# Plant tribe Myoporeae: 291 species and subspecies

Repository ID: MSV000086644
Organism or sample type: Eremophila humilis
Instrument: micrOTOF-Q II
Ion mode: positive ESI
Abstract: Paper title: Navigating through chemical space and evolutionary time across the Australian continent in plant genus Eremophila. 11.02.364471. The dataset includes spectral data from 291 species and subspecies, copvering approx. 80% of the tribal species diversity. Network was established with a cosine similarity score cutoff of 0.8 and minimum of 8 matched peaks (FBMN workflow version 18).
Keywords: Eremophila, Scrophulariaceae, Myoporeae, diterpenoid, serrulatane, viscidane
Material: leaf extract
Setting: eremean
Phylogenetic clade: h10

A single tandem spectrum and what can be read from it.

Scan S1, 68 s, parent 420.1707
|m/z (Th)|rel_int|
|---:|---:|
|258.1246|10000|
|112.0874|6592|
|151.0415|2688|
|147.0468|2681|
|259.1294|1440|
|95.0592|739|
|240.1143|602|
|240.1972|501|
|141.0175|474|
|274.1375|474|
Likely formula C20H25N3O7 ([M+H]+, ion C20H26N3O7+). A better scan would help confirm this.
Assigned peaks: 95.0592 C5H7N2+ | 112.0874 C5H10N3+ | 141.0175 C6H5O4+ | 240.1143 C14H14N3O+ | 258.1246 C14H16N3O2+ | 274.1375 C11H20N3O5+
Candidates for C20H25N3O7 [M+H]+, with the chance of each: O=C(C=Cc1ccccc1OC1OC(CO)C(O)C(O)C1O)NCCc1cnc[nH]1 (in silico): 0.08 | O=C(C=Cc1ccc(O)cc1)NCCc1cncn1C1OC(CO)C(O)C(O)C1O (in silico): 0.03 | other: 0.89
